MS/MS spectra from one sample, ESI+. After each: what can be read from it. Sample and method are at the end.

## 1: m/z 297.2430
81.0699 100 C6H9+
69.0699 89 C5H9+
95.0857 86 C7H11+
67.0544 86 C5H7+
97.1008 57 C7H13+
109.1012 49 C8H13+
55.0544 46 C4H7+
83.0855 45 C6H11+
107.0854 37 C8H11+
125.0961 33 C8H13O+
Interpretation: Tentatively the lipid FA 18:1;O2 (C18H34O4, [M+H-H2O]+).

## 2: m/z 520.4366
503.4087 100 C32H55O4+
467.3875 57 C32H51O2+
485.4001 44
95.0855 42 C7H11+
251.2002 33 C16H27O2+
223.1688 30 C14H23O2+
279.2317 29 C18H31O2+
81.0699 27 C6H9+
109.1013 19 C8H13+
184.0736 18 C9H12O4+•
Interpretation: Tentative composition C32H58NO4+.
Chance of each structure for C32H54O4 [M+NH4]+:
  23% C=C1C(=CC=C2CCCC3(C)C2CCC3C(CCCC(C)(C)O)CCCC(C)(C)O)CC(O)CC1O
  3% CC(=O)OC1CCC2(C)C3=C(C(OO)CC2C1(C)C)C1(C)CCC(C(C)CCCC(C)C)C1(C)CC3
  74% other

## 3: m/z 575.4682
557.4555 100 C36H61O4+
403.3567 39 C27H47O2+
575.4651 35 precursor
389.3405 34 C26H45O2+
291.2315 22 C19H31O2+
279.2315 21 C18H31O2+
539.4445 19 C36H59O3+
558.4585 16
171.1013 16 C9H15O3+
265.2165 15 C17H29O2+
Interpretation: Tentative composition C36H63O5+.

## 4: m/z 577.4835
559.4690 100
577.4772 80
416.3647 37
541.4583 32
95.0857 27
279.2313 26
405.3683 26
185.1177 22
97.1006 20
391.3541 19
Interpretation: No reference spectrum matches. Formula: undetermined. Fragments with one fitting formula: 97.1006 C7H13+, 95.0857 C7H11+.

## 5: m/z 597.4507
597.4487 100 precursor
561.4863 17
579.4974 13
97.1012 6 C7H13+
171.1014 5 C9H15O3+
185.1172 4 C10H17O3+
83.0862 3 C6H11+
263.2365 3 C18H31O+
281.2461 3
57.0702 3 C4H9+
Interpretation: Tentative composition C36H62NaO5+. Another ion of the same compound would help confirm this.

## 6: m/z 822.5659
804.5518 100 C46H79NO8P+
184.0730 92 C5H15NO4P+
805.5549 17
Interpretation: Likely the lipid PC 38:6;O (C46H80NO9P, [M+H]+).

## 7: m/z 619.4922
619.4908 100 precursor
339.2503 16 C18H36NaO4+
340.2540 1
Interpretation: Tentative composition C36H68NaO6+.

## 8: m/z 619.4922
619.4915 100 precursor
339.2504 16 C18H36NaO4+
340.2536 1
Interpretation: Tentative composition C36H68NaO6+.

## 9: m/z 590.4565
590.4534 100 precursor
104.1070 98 C5H14NO+
184.0736 6 C5H15NO4P+
86.0963 4
Interpretation: Tentatively the lipid LPC O-24:2 (C32H64NO6P, [M+H]+).

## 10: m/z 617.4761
617.4742 100 precursor
337.2345 24 C18H34NaO4+
335.2184 1 C18H32NaO4+
338.2375 1
319.2227 1
339.2496 1
Interpretation: Tentative composition C36H66NaO6+.

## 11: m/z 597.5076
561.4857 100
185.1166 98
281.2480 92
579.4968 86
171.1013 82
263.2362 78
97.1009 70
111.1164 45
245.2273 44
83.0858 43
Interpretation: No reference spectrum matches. Candidate ion formulas, none certain: C34H70NaO6+ (92% of fragment height). Losses from the precursor: 2 H2O to 561.4857. Fragments with one fitting formula: 171.1013 C9H15O3+, 111.1164 C8H15+, 97.1009 C7H13+, 83.0858 C6H11+.

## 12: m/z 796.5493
184.0734 100 C5H15NO4P+
778.5372 91 C44H77NO8P+
779.5398 16
796.5466 14 precursor
Interpretation: Likely the lipid PC 36:5;O (C44H78NO9P, [M+H]+).

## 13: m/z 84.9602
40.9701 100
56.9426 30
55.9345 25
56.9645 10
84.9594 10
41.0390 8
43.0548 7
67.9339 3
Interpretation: Reads as inorganic or metal-containing ion.

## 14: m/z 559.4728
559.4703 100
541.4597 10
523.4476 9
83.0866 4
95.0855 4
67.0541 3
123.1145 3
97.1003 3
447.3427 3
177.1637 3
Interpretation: Tentative composition C36H63O4+.

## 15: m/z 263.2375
81.0701 100 C6H9+
67.0547 79 C5H7+
95.0853 71 C7H11+
109.1010 33 C8H13+
93.0696 33 C7H9+
133.1005 32 C10H13+
69.0700 29 C5H9+
245.2272 21 C18H29+
263.2372 21 precursor
119.0859 21 C9H11+
Interpretation: The ion is C18H31O+. Class: Fatty Acyls.

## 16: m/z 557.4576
557.4561 100 precursor
521.4330 17
539.4450 15 C36H59O3+
95.0854 8 C7H11+
81.0695 5 C6H9+
279.2323 5 C18H31O2+
265.2146 4
69.0701 4 C5H9+
97.1009 4 C7H13+
67.0545 3 C5H7+
Interpretation: The ion is C36H61O4+.

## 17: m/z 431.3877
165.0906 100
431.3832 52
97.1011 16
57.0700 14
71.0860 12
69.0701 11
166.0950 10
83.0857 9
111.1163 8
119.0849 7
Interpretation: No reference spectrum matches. Formula: undetermined. Fragments with one fitting formula: 119.0849 C9H11+, 111.1163 C8H15+, 97.1011 C7H13+, 83.0857 C6H11+, 69.0701 C5H9+, 57.0700 C4H9+.

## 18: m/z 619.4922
619.4907 100 precursor
339.2502 12 C18H36NaO4+
46.0658 2
340.2518 1
337.2329 1
Interpretation: Tentative composition C36H68NaO6+.

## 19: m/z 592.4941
557.4554 100 C36H61O4+
171.1010 49 C9H15O3+
575.4655 45 C36H63O5+
262.2518 42 C18H32N+
403.3553 40
539.4426 30
125.0958 21 C8H13O+
558.4585 19
279.2313 19 C18H31O2+
97.1007 16 C7H13+
Interpretation: Tentative composition C36H66NO5+.

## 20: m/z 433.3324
71.0859 100 C5H11+
57.0702 65 C4H9+
85.1012 64 C6H13+
149.0232 46 C8H5O3+
43.0549 23 C3H7+
433.3369 3
Interpretation: C27H45O4+; most likely C27H44O4 as [M+H]+. No structure assigned. Class: Benzene and substituted derivatives.
Chance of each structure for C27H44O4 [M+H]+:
  14% CC(C)CCCCCCCOC(=O)c1ccccc1C(=O)OCCCCCCC(C)C
  9% 2-O-decyl 1-O-nonyl benzene-1,2-dicarboxylate, CCCCCCCCCCOC(=O)c1ccccc1C(=O)OCCCCCCCCC
  77% other

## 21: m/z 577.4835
559.4703 100 C36H63O4+
577.4807 41 precursor
391.3552 37
541.4596 28 C36H61O3+
279.2311 19 C18H31O2+
523.4503 15 C36H59O2+
463.3761 14
560.4725 12
95.0855 10 C7H11+
83.0854 9 C6H11+
Interpretation: Tentative composition C36H65O5+.

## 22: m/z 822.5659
184.0729 100 C5H15NO4P+
804.5519 94 C46H79NO8P+
805.5557 18
822.5582 17 precursor
86.0962 3
Interpretation: Likely the lipid PC 38:6;O (C46H80NO9P, [M+H]+).

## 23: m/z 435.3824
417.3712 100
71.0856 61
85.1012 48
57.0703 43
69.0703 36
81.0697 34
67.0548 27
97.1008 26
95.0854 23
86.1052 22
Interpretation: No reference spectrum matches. Candidate ion formulas, none certain: C26H52NaO3+ (65% of fragment height). Losses from the precursor: H2O to 417.3712. Fragments with one fitting formula: 97.1008 C7H13+, 95.0854 C7H11+, 85.1012 C6H13+, 81.0697 C6H9+, 71.0856 C5H11+, 69.0703 C5H9+.

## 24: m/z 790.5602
184.0733 100 C5H15NO4P+
756.5515 18
772.5460 17 C42H79NO9P+
790.5562 4 precursor
773.5486 3
757.5558 3
Interpretation: C42H81NO10P+; most likely C42H80NO10P as [M+H]+. No structure assigned. Class: Glycerophospholipids.

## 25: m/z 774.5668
756.5547 100 C42H79NO8P+
184.0739 91 C5H15NO4P+
757.5577 18
Interpretation: C42H81NO9P+; most likely C42H80NO9P as [M+H]+. No structure assigned.

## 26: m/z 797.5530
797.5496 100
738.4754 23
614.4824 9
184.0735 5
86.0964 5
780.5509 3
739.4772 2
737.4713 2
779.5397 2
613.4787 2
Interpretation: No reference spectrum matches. Formula: undetermined. Losses from the precursor: C3H9N to 738.4754. Fragments with one fitting formula: 86.0964 C5H12N+.

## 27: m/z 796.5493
796.5464 100 precursor
737.4725 25 C39H71NaO9P+
613.4789 10
738.4756 4
86.0966 3 C5H12N+
184.0731 2
778.5356 1 C42H78NNaO8P+
146.9817 1 C2H5NaO4P+
614.4835 1
Interpretation: Likely the lipid PC 34:2;O (C42H80NO9P, [M+Na]+). Another ion of the same compound would help confirm this.

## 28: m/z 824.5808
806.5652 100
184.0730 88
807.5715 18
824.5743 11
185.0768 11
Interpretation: Tentative composition C46H83NO9P+.

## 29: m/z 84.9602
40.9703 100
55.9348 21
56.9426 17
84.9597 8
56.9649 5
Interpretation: Reads as inorganic or metal-containing ion.

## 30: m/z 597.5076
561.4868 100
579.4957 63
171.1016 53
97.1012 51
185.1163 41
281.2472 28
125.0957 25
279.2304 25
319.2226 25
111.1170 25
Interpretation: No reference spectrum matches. Formula: undetermined. Losses from the precursor: H2O to 579.4957. Fragments with one fitting formula: 171.1016 C9H15O3+, 125.0957 C8H13O+, 111.1170 C8H15+, 97.1012 C7H13+.

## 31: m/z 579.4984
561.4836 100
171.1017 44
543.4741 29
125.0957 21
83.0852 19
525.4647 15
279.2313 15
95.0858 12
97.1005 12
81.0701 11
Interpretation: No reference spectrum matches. Formula: undetermined. Losses from the precursor: 3 H2O to 525.4647. Fragments with one fitting formula: 171.1017 C9H15O3+, 125.0957 C8H13O+, 95.0858 C7H11+, 83.0852 C6H11+, 81.0701 C6H9+.

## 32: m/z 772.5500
772.5473 100 precursor
184.0730 97 C5H15NO4P+
Interpretation: Likely the lipid PC 34:3;O (C42H78NO9P, [M+H]+).

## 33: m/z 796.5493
796.5469 100 precursor
184.0731 82 C5H15NO4P+
778.5391 8 C44H77NO8P+
86.0967 3
737.4692 2
Interpretation: Likely the lipid PC 36:5;O (C44H78NO9P, [M+H]+).

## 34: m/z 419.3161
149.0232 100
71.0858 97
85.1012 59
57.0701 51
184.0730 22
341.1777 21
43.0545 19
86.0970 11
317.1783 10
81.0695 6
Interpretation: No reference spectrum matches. Formula: undetermined. Fragments with one fitting formula: 85.1012 C6H13+, 81.0695 C6H9+, 71.0858 C5H11+, 57.0701 C4H9+, 43.0545 C3H7+.

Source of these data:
Source: Homo sapiens
Mass spectrometer: 6545 Q-TOF LC/MS
Dose: 40 uL injection
Project: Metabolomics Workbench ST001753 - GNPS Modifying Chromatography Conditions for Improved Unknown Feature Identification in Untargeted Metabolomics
